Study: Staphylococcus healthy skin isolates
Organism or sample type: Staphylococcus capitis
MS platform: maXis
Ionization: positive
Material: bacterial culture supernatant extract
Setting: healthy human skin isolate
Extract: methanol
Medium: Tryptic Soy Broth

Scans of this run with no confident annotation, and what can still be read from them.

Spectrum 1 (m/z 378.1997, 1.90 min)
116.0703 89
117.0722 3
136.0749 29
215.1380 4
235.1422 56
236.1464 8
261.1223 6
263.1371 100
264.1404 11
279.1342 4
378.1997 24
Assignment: [M+H]+ of C19H27N3O5; a weak lead is Val-Tyr-Pro, CC(C)C(N)C(=O)NC(Cc1ccc(O)cc1)C(=O)N1CCCC1C(=O)O or something close to it. Likely class: Carboxylic acids and derivatives.
Peak formulas, by exact mass: 378.1997 C19H28N3O5+ (precursor); 279.1342 C14H19N2O4+ (C5H9NO lost); 263.1371 C14H19N2O3+ (C5H9NO2 lost); 261.1223 C14H17N2O3+ (C5H11NO2 lost); 235.1422 C13H19N2O2+ (C6H9NO3 lost); 215.1380 C10H19N2O3+ (C9H9NO2 lost); 136.0749 C8H10NO+; 116.0703 C5H10NO2+
Ranked candidates for C19H27N3O5 [M+H]+: Val-Tyr-Pro, CC(C)C(N)C(=O)NC(Cc1ccc(O)cc1)C(=O)N1CCCC1C(=O)O: 13%; Tyr-Val-Pro, CC(C)C(NC(=O)C(N)Cc1ccc(O)cc1)C(=O)N1CCCC1C(=O)O: 4%; not listed: 83%

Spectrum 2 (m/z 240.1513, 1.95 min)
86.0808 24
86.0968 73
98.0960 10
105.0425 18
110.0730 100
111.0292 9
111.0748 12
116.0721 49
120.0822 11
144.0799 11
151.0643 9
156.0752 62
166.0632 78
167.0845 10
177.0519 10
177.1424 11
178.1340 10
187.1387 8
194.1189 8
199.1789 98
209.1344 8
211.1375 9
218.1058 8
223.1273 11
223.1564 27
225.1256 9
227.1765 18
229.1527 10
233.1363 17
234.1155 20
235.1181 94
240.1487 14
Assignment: Fragments with one fitting formula: 98.0960 C6H12N+, 86.0968 C5H12N+. Possible markers: 86.0968 (leucine or isoleucine immonium).

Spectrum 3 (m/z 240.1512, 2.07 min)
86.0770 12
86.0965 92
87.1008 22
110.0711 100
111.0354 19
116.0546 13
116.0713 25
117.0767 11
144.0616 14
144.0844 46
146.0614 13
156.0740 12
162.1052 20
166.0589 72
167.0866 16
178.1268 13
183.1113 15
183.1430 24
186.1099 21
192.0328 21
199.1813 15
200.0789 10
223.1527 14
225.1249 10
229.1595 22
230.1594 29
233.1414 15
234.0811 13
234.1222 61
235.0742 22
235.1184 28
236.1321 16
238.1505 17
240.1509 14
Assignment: Neutral losses: C6H6 to 162.1052. Fragments with one fitting formula: 86.0965 C5H12N+. Possible markers: 86.0965 (leucine or isoleucine immonium).

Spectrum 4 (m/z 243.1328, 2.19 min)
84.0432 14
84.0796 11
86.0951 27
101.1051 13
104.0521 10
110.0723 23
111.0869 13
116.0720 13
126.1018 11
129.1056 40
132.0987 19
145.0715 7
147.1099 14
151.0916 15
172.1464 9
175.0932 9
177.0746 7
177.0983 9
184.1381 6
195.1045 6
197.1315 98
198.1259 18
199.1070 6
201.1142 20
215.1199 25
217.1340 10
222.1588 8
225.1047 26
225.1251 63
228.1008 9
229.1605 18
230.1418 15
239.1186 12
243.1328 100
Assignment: C11H19N2O4+; most likely C11H18N2O4 as [M+H]+. No structure assigned. Some main peaks are unassigned, so the spectrum may be mixed.

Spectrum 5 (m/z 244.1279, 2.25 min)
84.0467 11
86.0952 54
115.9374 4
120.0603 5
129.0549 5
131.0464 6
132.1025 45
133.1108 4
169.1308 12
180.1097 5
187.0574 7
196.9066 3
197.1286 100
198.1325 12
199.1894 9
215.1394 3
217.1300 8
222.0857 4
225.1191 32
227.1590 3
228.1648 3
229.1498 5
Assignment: The ion is C10H18N3O4+.

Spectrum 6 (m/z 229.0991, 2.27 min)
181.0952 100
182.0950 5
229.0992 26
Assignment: C10H17N2O2S+; most likely C10H16N2O2S as [M+H]+. No structure assigned. This scan alone may not settle the call.
Peak formulas, by exact mass: 229.0992 C10H17N2O2S+ (precursor); 181.0952 C9H13N2O2+ (CH4S lost)
Ranked candidates for C10H16N2O2S [M+H]+: cyclo(methionylpropyl), CSCCC1NC(=O)C2CCCN2C1=O: 31%; not listed: 69%

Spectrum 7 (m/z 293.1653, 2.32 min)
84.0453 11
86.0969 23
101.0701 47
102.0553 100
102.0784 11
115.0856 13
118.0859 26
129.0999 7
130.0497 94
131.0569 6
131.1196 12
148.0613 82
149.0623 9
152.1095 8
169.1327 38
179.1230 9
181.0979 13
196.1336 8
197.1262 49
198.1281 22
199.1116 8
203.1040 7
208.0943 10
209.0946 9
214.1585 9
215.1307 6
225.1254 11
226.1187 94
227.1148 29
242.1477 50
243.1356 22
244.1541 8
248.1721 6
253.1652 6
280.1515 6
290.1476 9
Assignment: Fragments with one fitting formula: 131.1196 C6H15N2O+, 118.0859 C5H12NO2+, 115.0856 C5H11N2O+, 102.0553 C4H8NO2+, 101.0701 C4H9N2O+, 86.0969 C5H12N+, 84.0453 C4H6NO+. Possible markers: 86.0969 (leucine or isoleucine immonium).

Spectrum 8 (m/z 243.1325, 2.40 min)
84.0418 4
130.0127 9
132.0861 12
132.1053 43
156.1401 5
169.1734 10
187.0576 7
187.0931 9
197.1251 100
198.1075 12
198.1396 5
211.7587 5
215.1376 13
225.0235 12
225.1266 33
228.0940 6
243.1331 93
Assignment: The ion is C11H19N2O4+. This scan alone may not settle the call.

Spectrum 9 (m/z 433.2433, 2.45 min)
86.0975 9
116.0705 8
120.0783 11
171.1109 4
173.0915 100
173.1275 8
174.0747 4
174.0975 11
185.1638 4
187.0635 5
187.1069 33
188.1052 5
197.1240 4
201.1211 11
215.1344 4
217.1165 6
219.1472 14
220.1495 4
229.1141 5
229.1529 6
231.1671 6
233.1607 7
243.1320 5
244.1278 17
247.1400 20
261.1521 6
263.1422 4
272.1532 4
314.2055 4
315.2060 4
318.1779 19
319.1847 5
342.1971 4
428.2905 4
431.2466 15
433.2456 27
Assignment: [M+H]+ of C22H32N4O5; a weak lead is CC(NC(=O)C(NC(=O)C(N)Cc1ccccc1)C(C)C)C(=O)N1CCCC1C(=O)O or something close to it.
Peak formulas, by exact mass: 433.2456 C22H33N4O5+ (precursor); 318.1779 C17H24N3O3+ (C5H9NO2 lost); 247.1400 C9H19N4O4+ (C13H14O lost); 244.1278 C10H18N3O4+ (C12H15NO lost); 243.1320 C11H19N2O4+ (C11H14N2O lost); 233.1607 C9H21N4O3+; 229.1529 C11H21N2O3+; 217.1165 C9H17N2O4+; 201.1211 C9H17N2O3+; 187.1069 C8H15N2O3+; 185.1638 C10H21N2O+; 174.0747 C7H12NO4+; 173.1275 C8H17N2O2+; 173.0915 C7H13N2O3+; 171.1109 C8H15N2O2+; 116.0705 C5H10NO2+; 86.0975 C5H12N+
Ranked candidates for C22H32N4O5 [M+H]+: CC(NC(=O)C(NC(=O)C(N)Cc1ccccc1)C(C)C)C(=O)N1CCCC1C(=O)O: 38%; not listed: 62%

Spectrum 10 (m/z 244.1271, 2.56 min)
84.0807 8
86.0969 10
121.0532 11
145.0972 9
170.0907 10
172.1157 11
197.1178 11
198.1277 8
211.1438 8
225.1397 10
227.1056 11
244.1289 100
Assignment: Ion formula probably C10H18N3O4+. This scan alone may not settle the call.
Peak formulas, by exact mass: 244.1289 C10H18N3O4+ (precursor); 170.0907 C7H12N3O2+ (C3H6O2 lost); 145.0972 C6H13N2O2+ (C4H5NO2 lost); 86.0969 C5H12N+ (C5H6N2O4 lost); 84.0807 C5H10N+ (C5H8N2O4 lost)

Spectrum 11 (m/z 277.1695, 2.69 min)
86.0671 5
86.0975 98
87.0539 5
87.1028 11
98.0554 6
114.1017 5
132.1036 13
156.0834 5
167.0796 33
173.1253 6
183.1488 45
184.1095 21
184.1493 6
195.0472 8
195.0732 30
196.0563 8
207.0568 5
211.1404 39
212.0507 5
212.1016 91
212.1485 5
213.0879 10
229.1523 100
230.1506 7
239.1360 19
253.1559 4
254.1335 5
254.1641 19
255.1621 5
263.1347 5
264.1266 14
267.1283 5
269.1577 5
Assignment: Fragments with one fitting formula: 132.1036 C6H14NO2+, 87.0539 C3H7N2O+, 86.0975 C5H12N+. Possible markers: 86.0975 (leucine or isoleucine immonium).

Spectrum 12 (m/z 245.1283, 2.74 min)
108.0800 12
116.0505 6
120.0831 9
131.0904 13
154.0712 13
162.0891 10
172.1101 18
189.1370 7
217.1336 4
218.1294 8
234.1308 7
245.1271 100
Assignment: [M+H]+ of C14H16N2O2; a weak lead is cyclo(L-Phe-D-Pro), O=C1NC(Cc2ccccc2)C(=O)N2CCCC12 or something close to it.

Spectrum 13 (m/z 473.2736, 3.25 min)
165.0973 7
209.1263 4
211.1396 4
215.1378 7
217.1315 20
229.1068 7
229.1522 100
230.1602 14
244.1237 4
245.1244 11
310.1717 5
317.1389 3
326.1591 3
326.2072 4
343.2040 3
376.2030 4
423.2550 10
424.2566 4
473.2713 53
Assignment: C25H37N4O5+; most likely C25H36N4O5 as [M+H]+. No structure assigned. Likely class: Polypeptides. This scan alone may not settle the call.
Peak formulas, by exact mass: 473.2713 C25H37N4O5+ (precursor); 423.2550 C21H35N4O5+ (C4H2 lost); 245.1244 C9H17N4O4+; 229.1522 C11H21N2O3+; 215.1378 C10H19N2O3+; 211.1396 C6H19N4O4+; 165.0973 C4H13N4O3+
Ranked candidates for C25H36N4O5 [M+H]+: CCC(C)C(NC(=O)C1CCCN1C(=O)C(Cc1ccccc1)NC(=O)C1CCCN1)C(=O)O (in silico): 17%; CC(C)CC(NC(=O)C1CCCN1C(=O)C(Cc1ccccc1)NC(=O)C1CCCN1)C(=O)O (in silico): 3%; not listed: 80%

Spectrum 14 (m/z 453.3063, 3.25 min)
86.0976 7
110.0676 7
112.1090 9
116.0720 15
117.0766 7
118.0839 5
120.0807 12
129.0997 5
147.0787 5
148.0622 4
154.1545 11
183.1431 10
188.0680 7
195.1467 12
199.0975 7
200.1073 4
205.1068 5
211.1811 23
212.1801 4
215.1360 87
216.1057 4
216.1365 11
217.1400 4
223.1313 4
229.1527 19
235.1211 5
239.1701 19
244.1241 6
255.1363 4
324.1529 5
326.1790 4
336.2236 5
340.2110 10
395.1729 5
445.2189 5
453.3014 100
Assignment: Ion formula probably C23H41N4O5+. This scan alone may not settle the call.

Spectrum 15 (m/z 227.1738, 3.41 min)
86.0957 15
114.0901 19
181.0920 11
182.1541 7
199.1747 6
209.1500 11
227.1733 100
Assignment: Ion formula probably C12H23N2O2+.
Peak formulas, by exact mass: 227.1733 C12H23N2O2+ (precursor); 182.1541 C11H20NO+ (CH3NO lost); 114.0901 C6H12NO+ (C6H11NO lost); 86.0957 C5H12N+ (C7H11NO2 lost)

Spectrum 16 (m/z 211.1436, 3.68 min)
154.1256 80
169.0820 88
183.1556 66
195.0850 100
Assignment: The ion is C11H19N2O2+. This scan alone may not settle the call.
